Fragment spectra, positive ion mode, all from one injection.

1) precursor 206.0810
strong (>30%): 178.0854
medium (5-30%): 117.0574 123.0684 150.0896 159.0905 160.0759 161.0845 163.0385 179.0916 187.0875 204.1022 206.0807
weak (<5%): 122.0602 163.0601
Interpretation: Ion formula probably C11H12NO3+. This spectrum alone may not be enough to confirm it. Estimated probability 0.83. Eluted at 196 s.
Fragment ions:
- m/z 122.0602 C7H8NO+ (C4H4O2 lost)
- m/z 150.0896 C9H12NO+ (C2O2 lost)
- m/z 160.0759 C10H10NO+ (CH2O2 lost)
- m/z 163.0385 C9H7O3+ (C2H5N lost)
- m/z 178.0854 C10H12NO2+ (CO lost)
- m/z 206.0807 C11H12NO3+ precursor

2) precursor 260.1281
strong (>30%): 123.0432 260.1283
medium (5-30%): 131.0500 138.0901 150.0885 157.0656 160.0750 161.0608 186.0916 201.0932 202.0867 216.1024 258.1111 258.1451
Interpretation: Likely formula C15H17NO3 ([M+H]+, ion C15H18NO3+). Eluted at 224 s.

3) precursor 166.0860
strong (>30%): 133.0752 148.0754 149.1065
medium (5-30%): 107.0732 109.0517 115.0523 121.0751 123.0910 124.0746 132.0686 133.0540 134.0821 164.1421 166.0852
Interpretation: Likely formula C9H11NO2 ([M+H]+, ion C9H12NO2+). Some main peaks are unassigned, so the spectrum may be mixed. Eluted at 185 s.

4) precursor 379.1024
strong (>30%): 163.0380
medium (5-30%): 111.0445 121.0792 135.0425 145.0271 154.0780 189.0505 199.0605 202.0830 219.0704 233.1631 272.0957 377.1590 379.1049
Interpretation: By mass alone: 111.0445 C6H7O2+. Eluted at 193 s.

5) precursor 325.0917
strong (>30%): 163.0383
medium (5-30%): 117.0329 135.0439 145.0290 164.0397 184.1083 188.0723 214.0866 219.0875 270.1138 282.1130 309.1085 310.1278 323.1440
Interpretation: Ion formula probably C15H17O8+. Estimated probability 0.83. Eluted at 208 s.
Fragment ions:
- m/z 117.0329 C8H5O+
- m/z 135.0439 C8H7O2+
- m/z 145.0290 C9H5O2+
- m/z 163.0383 C9H7O3+

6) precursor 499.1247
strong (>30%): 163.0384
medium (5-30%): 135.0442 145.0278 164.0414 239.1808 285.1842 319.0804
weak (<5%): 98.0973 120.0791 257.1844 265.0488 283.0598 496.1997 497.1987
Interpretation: Likely Isochlorogenic acid A, O=C(C=Cc1ccc(O)c(O)c1)OC1CC(O)(C(=O)O)CC(OC(=O)C=Cc2ccc(O)c(O)c2)C1O or a close isomer (C25H24O12, [M+H-H2O]+). Class: Organooxygen compounds. Estimated probability 0.87. Eluted at 240 s.
Fragment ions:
- m/z 135.0442 C8H7O2+
- m/z 145.0278 C9H5O2+
- m/z 163.0384 C9H7O3+
- m/z 319.0804 C16H15O7+
Candidates, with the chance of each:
- Isochlorogenic acid A, O=C(C=Cc1ccc(O)c(O)c1)OC1CC(O)(C(=O)O)CC(OC(=O)C=Cc2ccc(O)c(O)c2)C1O as [M+H-H2O]+ (40%)
- 3,4-di-O-caffeoylquinic acid, O=C(C=Cc1ccc(O)c(O)c1)OC1CC(O)(C(=O)O)CC(O)C1OC(=O)C=Cc1ccc(O)c(O)c1 as [M+H-H2O]+ (6%)
- Cynarin, O=C(C=Cc1ccc(O)c(O)c1)OC1CC(OC(=O)C=Cc2ccc(O)c(O)c2)(C(=O)O)CC(O)C1O as [M+H-H2O]+ (6%)
- 3,4-Dicaffeoyl-1,5-quinolactone, O=C(C=Cc1ccc(O)c(O)c1)OC1CC2(O)CC(OC2=O)C1OC(=O)C=Cc1ccc(O)c(O)c1 as [M+H]+ (5%)
- something else (43%)

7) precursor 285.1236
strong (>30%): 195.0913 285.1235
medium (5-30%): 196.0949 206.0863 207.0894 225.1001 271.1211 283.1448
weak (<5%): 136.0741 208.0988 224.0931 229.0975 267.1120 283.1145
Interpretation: Ion formula probably C16H17N2O3+. Estimated probability 0.62. Eluted at 212 s.
Fragment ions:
- m/z 195.0913 C13H11N2+ (C3H6O3 lost)
- m/z 207.0894 C14H11N2+ (C2H6O3 lost)
- m/z 225.1001 C14H13N2O+ (C2H4O2 lost)
- m/z 267.1120 C16H15N2O2+ (H2O lost)
- m/z 285.1235 C16H17N2O3+ precursor
Candidates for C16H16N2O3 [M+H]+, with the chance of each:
- 5-(9H-pyrido[3,4-b]indol-1-yl)pent-4-ene-1,2,3-triol, OCC(O)C(O)C=Cc1nccc2c1[nH]c1ccccc12 (45%)
- 4-benzo[g]quinoxalin-3-ylbutane-1,2,3-triol, OCC(O)C(O)Cc1cnc2cc3ccccc3cc2n1 (5%)
- something else (50%)

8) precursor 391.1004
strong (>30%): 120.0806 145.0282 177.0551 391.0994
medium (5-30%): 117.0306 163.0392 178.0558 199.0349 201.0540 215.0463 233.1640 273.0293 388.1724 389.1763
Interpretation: By mass alone: 120.0806 C8H10N+. Possible markers: 120.0806 (phenylalanine immonium). Eluted at 206 s.

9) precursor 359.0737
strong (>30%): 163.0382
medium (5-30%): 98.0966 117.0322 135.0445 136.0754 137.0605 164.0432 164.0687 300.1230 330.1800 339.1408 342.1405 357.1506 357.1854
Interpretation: [M+Na]+ of C16H16O8; a weak lead is Dattelic acid, O=C(C=Cc1ccc(O)c(O)c1)OC1CC(C(=O)O)=CC(O)C1O or something close to it. Estimated probability 0.56. Eluted at 202 s.
Fragment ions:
- m/z 117.0322 C8H5O+
- m/z 135.0445 C8H7O2+
- m/z 163.0382 C9H7O3+
Candidates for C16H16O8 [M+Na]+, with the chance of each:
- Dattelic acid, O=C(C=Cc1ccc(O)c(O)c1)OC1CC(C(=O)O)=CC(O)C1O (36%)
- 3-Caffeoylquinic acid lactone, O=C(C=Cc1ccc(O)c(O)c1)OC1CC2(O)CC(OC2=O)C1O (5%)
- O=C(C=Cc1ccc(O)c(O)c1)OC1C(O)CC2CC1(O)C(=O)O2 (4%)
- something else (55%)

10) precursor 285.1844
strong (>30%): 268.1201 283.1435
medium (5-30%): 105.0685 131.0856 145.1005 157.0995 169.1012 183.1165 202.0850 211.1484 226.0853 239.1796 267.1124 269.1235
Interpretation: Composition C19H25O2+; not identified further. Some main peaks are unassigned, so the spectrum may be mixed. Eluted at 227 s.

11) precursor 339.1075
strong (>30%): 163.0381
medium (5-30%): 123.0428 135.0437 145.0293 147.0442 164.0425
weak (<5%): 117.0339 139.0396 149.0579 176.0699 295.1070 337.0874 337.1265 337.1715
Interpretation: Likely formula C16H18O8 ([M+H]+, ion C16H19O8+). Estimated probability 0.72. Eluted at 194 s.
Fragment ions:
- m/z 117.0339 C8H5O+
- m/z 123.0428 C7H7O2+
- m/z 135.0437 C8H7O2+
- m/z 147.0442 C9H7O2+
- m/z 163.0381 C9H7O3+
Candidates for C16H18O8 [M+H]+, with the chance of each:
- O=C(C=Cc1ccc(O)c(O)c1)OC1CC(O)CC(O)(C(=O)O)C1 (13%)
- O=C(C=Cc1ccc(O)c(O)c1)OC1C(C(=O)O)CCC(O)C1O (8%)
- O=C(C=Cc1ccc(O)c(O)c1)OC1CC(C(=O)O)C(O)CC1O (8%)
- 1-Caffeoyl-4-deoxyquinic acid, O=C(C=Cc1ccc(O)c(O)c1)OC1(C(=O)O)CC(O)CC(O)C1 (7%)
- O=C(C=Cc1ccc(O)c(O)c1)OC1CC(O)(C(=O)O)CCC1O (6%)
- something else (58%)

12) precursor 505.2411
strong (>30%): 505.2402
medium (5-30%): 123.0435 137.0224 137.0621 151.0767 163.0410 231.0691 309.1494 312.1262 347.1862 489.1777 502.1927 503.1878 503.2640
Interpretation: Unknown. Eluted at 228 s.

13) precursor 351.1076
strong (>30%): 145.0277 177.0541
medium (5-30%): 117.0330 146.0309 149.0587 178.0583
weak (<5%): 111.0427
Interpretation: Composition C17H19O8+; not identified further. Estimated probability 1.00. Eluted at 237 s.
Fragment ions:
- m/z 117.0330 C8H5O+
- m/z 145.0277 C9H5O2+
- m/z 149.0587 C9H9O2+
- m/z 177.0541 C10H9O3+
Candidates, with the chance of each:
- 3-O-Feruloylquinic acid, COc1cc(C=CC(=O)OC2CC(O)(C(=O)O)CC(O)C2O)ccc1O as [M+H-H2O]+ (30%)
- 3-Feruloyl-1,5-quinolactone, COc1cc(C=CC(=O)OC2CC3(O)CC(OC3=O)C2O)ccc1O as [M+H]+ (10%)
- 4-Feruloyl-1,5-quinolactone, COc1cc(C=CC(=O)OC2C(O)CC3(O)CC2OC3=O)ccc1O as [M+H]+ (8%)
- 4-Feruloylquinic acid, COc1cc(C=CC(=O)OC2C(O)CC(O)(C(=O)O)CC2O)ccc1O as [M+H-H2O]+ (7%)
- COc1cc(C=CC(=O)OC2CC(C(=O)O)=CC(O)C2O)ccc1O as [M+H]+ (4%)
- something else (41%)

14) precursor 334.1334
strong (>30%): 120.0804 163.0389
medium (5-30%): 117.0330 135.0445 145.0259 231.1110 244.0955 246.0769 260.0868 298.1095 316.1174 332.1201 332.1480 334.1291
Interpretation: By mass alone: 120.0804 C8H10N+. Possible markers: 120.0804 (phenylalanine immonium). Candidate ion formulas, none certain: C17H21ClN3O2+ (score 0.12, explains 78%). Eluted at 195 s.

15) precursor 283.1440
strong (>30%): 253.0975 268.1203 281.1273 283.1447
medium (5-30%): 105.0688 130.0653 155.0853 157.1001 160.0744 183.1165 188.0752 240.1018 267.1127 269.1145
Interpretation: Likely formula C17H18N2O2 ([M+H]+, ion C17H19N2O2+). Estimated probability 0.82. Eluted at 229 s.
Fragment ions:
- m/z 105.0688 C8H9+
- m/z 130.0653 C9H8N+
- m/z 155.0853 C12H11+
- m/z 157.1001 C12H13+
- m/z 160.0744 C10H10NO+
- m/z 183.1165 C14H15+
- m/z 240.1018 C15H14NO2+ (C2H5N lost)
- m/z 253.0975 C15H13N2O2+ (C2H6 lost)
- m/z 267.1127 C16H15N2O2+ (CH4 lost)
- m/z 268.1203 C16H16N2O2+•
- m/z 283.1447 C17H19N2O2+ precursor

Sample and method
Source given for the study: food fermentation metagenome
MS platform: maXis
Preparation in this study: Standard ethanol extraction; C18 reversed-phase UHPLC, Bruker maXis Impact, positive polarity data-dependent LC-MS/MS.
Method: maXis Impact, C18 RP-UHPLC, positive mode LC-MS/MS
Extract: ethanol
Title: GFOP - Food - Plate4 fermented
Repository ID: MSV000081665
